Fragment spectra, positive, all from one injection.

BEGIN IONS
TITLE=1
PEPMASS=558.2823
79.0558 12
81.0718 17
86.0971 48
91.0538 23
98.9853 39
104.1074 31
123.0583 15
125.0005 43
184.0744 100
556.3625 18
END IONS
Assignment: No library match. Ranked ion formulas (unconfirmed): C27H45NO9P+ (score 0.10, explains 88%). Fragments with one fitting formula: 104.1074 C5H14NO+, 86.0971 C5H12N+, 81.0718 C6H9+, 79.0558 C6H7+. Commonly read as 104.1074 (choline), though other structures fit. RT 3.0 min.

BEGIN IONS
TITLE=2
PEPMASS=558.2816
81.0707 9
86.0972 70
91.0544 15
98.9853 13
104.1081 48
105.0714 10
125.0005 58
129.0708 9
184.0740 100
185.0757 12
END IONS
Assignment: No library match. Ranked ion formulas (unconfirmed): C27H45NO9P+ (score 0.15, explains 91%). Fragments with one fitting formula: 129.0708 C10H9+, 105.0714 C8H9+, 104.1081 C5H14NO+, 86.0972 C5H12N+, 81.0707 C6H9+. Commonly read as 104.1081 (choline), though other structures fit. RT 3.0 min.

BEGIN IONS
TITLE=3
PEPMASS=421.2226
79.0551 100 C6H7+
81.0346 29 C5H5O+
81.0709 40 C6H9+
91.0557 60 C7H7+
93.0703 32 C7H9+
105.0691 38
107.0500 48 C7H7O+
129.0708 60 C10H9+
131.0856 28 C10H11+
421.2181 31
END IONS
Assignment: Ion formula probably C23H33O7+. RT 3.0 min.

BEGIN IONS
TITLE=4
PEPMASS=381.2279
79.0544 100 C6H7+
81.0340 35 C5H5O+
93.0707 27 C7H9+
95.0124 51 C5H3O2+
95.0490 42 C6H7O+
105.0714 30 C8H9+
107.0517 51
121.0649 29 C8H9O+
129.0717 47 C10H9+
159.0844 33
END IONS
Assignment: Ion formula probably C21H33O6+. RT 3.0 min.

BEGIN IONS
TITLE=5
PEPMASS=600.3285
86.0972 44 C5H12N+
87.0996 3
91.0557 3
98.9854 5 H4O4P+
104.1083 37 C5H14NO+
125.0005 33 C2H6O4P+
184.0742 100 C5H15NO4P+
185.0779 6
582.3258 4
600.3277 12 C30H51NO9P+ precursor
END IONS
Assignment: C30H51NO9P+; most likely C30H50NO9P as [M+H]+. No structure assigned. Class: Glycerophospholipids. RT 3.0 min.

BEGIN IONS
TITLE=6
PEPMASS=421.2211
79.0546 97 C6H7+
81.0336 54 C5H5O+
81.0699 48 C6H9+
83.0528 42
91.0547 88 C7H7+
95.0516 92
105.0718 100 C8H9+
117.0711 64 C9H9+
129.0710 67 C10H9+
421.2214 64 C23H33O7+ precursor
END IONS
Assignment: Ion formula probably C23H33O7+. This scan alone may not settle the call. RT 3.0 min.

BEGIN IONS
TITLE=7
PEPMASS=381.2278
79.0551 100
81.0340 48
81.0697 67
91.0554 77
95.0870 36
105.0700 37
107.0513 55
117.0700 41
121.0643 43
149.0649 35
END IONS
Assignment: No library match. Formula: undetermined. Fragments with one fitting formula: 95.0870 C7H11+, 91.0554 C7H7+, 79.0551 C6H7+. Commonly read as 91.0554 (benzyl or tropylium), though other structures fit. RT 3.1 min.

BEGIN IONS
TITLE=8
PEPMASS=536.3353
86.0969 52 C5H12N+
87.1007 3
98.9855 5 H4O4P+
104.1075 21 C5H14NO+
125.0010 43 C2H6O4P+
184.0744 100 C5H15NO4P+
185.0772 6
518.3251 17 C26H49NO7P+ (H2O lost)
534.3193 3
536.3303 3
END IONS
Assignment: C26H51NO8P+; most likely C26H50NO8P as [M+H]+. No structure assigned. RT 3.0 min.

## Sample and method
Sample origin: Mus musculus
Acquired on: maXis
Preparation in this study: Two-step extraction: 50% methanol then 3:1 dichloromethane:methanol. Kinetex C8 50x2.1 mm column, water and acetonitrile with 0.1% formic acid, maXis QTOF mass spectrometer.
Material: heart tissue
Health: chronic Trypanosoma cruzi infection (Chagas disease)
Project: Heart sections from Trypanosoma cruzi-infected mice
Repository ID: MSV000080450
